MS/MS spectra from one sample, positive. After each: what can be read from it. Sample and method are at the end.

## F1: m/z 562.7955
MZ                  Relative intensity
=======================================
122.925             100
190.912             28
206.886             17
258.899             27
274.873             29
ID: Reads as inorganic or metal-containing ion. RT 1.8 min.

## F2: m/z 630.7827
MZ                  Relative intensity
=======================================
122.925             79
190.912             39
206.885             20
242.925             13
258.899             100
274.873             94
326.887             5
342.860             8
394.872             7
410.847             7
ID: Reads as inorganic or metal-containing ion. RT 1.8 min.

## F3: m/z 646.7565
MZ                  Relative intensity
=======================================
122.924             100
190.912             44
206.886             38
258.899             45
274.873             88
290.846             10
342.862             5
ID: Reads as inorganic or metal-containing ion. RT 1.8 min.

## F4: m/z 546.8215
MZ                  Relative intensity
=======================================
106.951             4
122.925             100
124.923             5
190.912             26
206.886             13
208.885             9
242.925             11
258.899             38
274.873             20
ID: Reads as inorganic or metal-containing ion. RT 1.8 min.

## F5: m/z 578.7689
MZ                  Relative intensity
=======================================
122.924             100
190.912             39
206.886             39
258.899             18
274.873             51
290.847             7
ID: Reads as inorganic or metal-containing ion. RT 1.8 min.

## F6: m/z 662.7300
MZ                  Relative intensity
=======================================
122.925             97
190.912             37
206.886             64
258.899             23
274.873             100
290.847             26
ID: Reads as inorganic or metal-containing ion. RT 1.8 min.

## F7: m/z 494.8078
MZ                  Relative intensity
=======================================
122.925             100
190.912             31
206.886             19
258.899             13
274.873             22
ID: Reads as inorganic or metal-containing ion. RT 1.8 min.

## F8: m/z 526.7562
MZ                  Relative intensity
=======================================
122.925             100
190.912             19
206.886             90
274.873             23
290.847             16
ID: Reads as inorganic or metal-containing ion. RT 1.8 min.

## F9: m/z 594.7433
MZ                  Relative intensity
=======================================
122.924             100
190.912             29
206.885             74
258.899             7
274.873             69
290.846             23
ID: Reads as inorganic or metal-containing ion. RT 1.8 min.

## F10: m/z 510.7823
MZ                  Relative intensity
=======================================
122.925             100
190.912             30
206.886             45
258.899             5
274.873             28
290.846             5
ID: Reads as inorganic or metal-containing ion. RT 1.8 min.

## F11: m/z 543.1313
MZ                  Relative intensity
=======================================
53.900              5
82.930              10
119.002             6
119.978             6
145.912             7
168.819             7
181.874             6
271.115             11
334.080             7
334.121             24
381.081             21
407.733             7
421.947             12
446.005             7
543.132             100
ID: The ion is C21H28NaO15+. This scan alone may not settle the call. RT 1.8 min.

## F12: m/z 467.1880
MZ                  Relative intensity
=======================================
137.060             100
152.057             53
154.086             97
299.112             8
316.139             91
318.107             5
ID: Tentative composition C21H32NaO10+. This scan alone may not settle the call. RT 1.9 min.

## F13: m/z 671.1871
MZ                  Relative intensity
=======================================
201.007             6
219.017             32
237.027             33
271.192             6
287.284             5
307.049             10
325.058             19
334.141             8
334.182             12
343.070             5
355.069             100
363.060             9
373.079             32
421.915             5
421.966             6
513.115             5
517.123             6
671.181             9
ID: Reads as siloxane background ion. RT 2.9 min.

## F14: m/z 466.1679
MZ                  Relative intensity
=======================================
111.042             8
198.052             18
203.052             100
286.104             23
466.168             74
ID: Tentative composition C20H29NNaO10+. RT 3.4 min.
Annotated peaks: 466.168: C20H29NNaO10+ (precursor); 286.104: C14H17NNaO4+ loss of C6H12O6; 203.052: C6H12NaO6+; 198.052: C10H9NNaO2+; 111.042: C4H8NaO2+

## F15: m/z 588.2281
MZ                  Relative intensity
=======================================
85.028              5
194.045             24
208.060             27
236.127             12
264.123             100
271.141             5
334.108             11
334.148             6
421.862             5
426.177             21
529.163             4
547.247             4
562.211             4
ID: Likely formula C26H37NO14 ([M+H]+, ion C26H38NO14+). RT 3.5 min.
Annotated peaks: 426.177: C20H28NO9+ loss of C6H10O5; 264.123: C14H18NO4+; 236.127: C13H18NO3+; 208.060: C10H10NO4+; 194.045: C9H8NO4+; 85.028: C4H5O2+

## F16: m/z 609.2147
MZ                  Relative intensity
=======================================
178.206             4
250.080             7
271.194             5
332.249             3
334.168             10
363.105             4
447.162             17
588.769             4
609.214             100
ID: Tentative composition C27H38NaO14+. This scan alone may not settle the call. RT 3.6 min.
Annotated peaks: 609.214: C27H38NaO14+ (precursor); 447.162: C21H28NaO9+ loss of C6H10O5; 363.105: C16H20NaO8+

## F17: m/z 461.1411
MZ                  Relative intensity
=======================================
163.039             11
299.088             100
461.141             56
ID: Tentative composition C21H26NaO10+. RT 3.7 min.
Annotated peaks: 461.141: C21H26NaO10+ (precursor); 299.088: C15H16NaO5+ loss of C6H10O5; 163.039: C9H7O3+
Possible structures for C21H26O10 [M+Na]+ (probability): CCC=CCCOc1ccc2c(OC3OC(CO)C(O)C(O)C3O)c(O)c(=O)oc2c1 (9%); CCC=CCCOc1c(O)c(=O)oc2cc(OC3OC(CO)C(O)C(O)C3O)ccc12 (3%); CCC=CCCOc1ccc2c(O)c(OC3OC(CO)C(O)C(O)C3O)c(=O)oc2c1 (3%); something else (85%)

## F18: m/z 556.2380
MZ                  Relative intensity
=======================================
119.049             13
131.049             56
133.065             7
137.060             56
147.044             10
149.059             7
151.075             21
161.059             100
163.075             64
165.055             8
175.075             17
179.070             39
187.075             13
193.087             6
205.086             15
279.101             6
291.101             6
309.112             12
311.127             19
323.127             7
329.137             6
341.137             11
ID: [M+NH4]+ of C26H34O12; a weak lead is COc1cc(C(OC2OC(CO)C(O)C(O)C2O)C(CO)Oc2ccc(C=CCO)cc2OC)ccc1O or something close to it. RT 3.8 min.
Annotated peaks: 329.137: C19H21O5+; 291.101: C19H15O3+; 279.101: C18H15O3+; 205.086: C12H13O3+; 193.087: C11H13O3+; 187.075: C12H11O2+; 179.070: C10H11O3+; 175.075: C11H11O2+; 165.055: C9H9O3+; 163.075: C10H11O2+; 161.059: C10H9O2+; 151.075: C9H11O2+; 149.059: C9H9O2+; 147.044: C9H7O2+; 137.060: C8H9O2+; 133.065: C9H9O+; 131.049: C9H7O+; 119.049: C8H7O+
Possible structures for C26H34O12 [M+NH4]+ (probability): Citrusin A, COc1cc(C=CCO)ccc1OC(CO)C(O)c1ccc(OC2OC(CO)C(O)C(O)C2O)c(OC)c1 (30%); COc1ccc(C(OC2OC(CO)C(O)C(O)C2O)C(CO)Oc2ccc(C=CCO)cc2OC)cc1O (13%); COc1cc(C(OC2OC(CO)C(O)C(O)C2O)C(CO)Oc2ccc(C=CCO)cc2OC)ccc1O (11%); COc1cc(C(O)C(CO)Oc2ccc(C=CCOC3OC(CO)C(O)C(O)C3O)cc2OC)ccc1O (7%); COc1cc(C(O)C(COC2OC(CO)C(O)C(O)C2O)Oc2ccc(C=CCO)cc2OC)ccc1O (7%); something else (32%)

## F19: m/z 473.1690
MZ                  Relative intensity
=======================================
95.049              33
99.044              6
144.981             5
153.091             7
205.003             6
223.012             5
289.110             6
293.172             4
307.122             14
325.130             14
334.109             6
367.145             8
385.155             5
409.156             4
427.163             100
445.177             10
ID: Mass differences fit CH2O2 to 427.163. By mass alone: 99.044 C5H7O2+, 95.049 C6H7O+. RT 3.9 min.

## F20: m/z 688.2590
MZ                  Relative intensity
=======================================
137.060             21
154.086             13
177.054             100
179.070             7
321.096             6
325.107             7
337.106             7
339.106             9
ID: Tentative formulas, best first: C34H42NO14+ 0.37. RT 4.0 min.

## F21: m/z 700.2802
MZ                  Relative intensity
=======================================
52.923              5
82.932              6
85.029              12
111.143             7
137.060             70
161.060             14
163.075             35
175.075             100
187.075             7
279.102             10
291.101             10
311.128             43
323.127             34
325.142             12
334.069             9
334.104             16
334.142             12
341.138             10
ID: [M+NH4]+ of C32H42O16; a weak lead is COc1cc(C2Oc3c(OC)cc(C=CCOC4OC(CO)C(O)C(O)C4O)cc3C2CO)ccc1OC1OC(CO)C(O)C(O)C1O or something close to it. Likely class: 2-arylbenzofuran flavonoids. RT 4.0 min.
Annotated peaks: 341.138: C20H21O5+; 334.142: C18H22O6+•; 334.104: C17H18O7+•; 325.142: C20H21O4+; 323.127: C20H19O4+; 311.128: C19H19O4+; 291.101: C19H15O3+; 279.102: C18H15O3+; 187.075: C12H11O2+; 175.075: C11H11O2+; 163.075: C10H11O2+; 161.060: C10H9O2+; 137.060: C8H9O2+; 85.029: C4H5O2+

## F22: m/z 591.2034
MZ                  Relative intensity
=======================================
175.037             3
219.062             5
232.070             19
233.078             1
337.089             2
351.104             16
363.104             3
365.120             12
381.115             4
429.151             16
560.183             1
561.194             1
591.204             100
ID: [M+Na]+ of C27H36O13; a weak lead is Citrusin B, COc1cc(C(O)C(CO)Oc2c(OC)cc(C=CCO)cc2OC)ccc1OC1OC(CO)C(O)C(O)C1O or something close to it. RT 4.1 min.
Annotated peaks: 591.204: C27H36NaO13+ (precursor); 561.194: C26H34NaO12+ loss of CH2O; 429.151: C21H26NaO8+ loss of C6H10O5; 381.115: C16H22NaO9+; 365.120: C16H22NaO8+; 363.104: C16H20NaO8+; 351.104: C15H20NaO8+; 337.089: C14H18NaO8+; 233.078: C11H14NaO4+; 232.070: C11H13NaO4+•; 219.062: C10H12NaO4+; 175.037: C8H8NaO3+
Possible structures for C27H36O13 [M+Na]+ (probability): Citrusin B, COc1cc(C(O)C(CO)Oc2c(OC)cc(C=CCO)cc2OC)ccc1OC1OC(CO)C(O)C(O)C1O (61%); something else (39%)

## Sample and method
Species: Actaea racemosa
Mass spectrometer: Orbitrap Fusion
Setting: botanical garden, adult live plants
Material: stem
Dataset: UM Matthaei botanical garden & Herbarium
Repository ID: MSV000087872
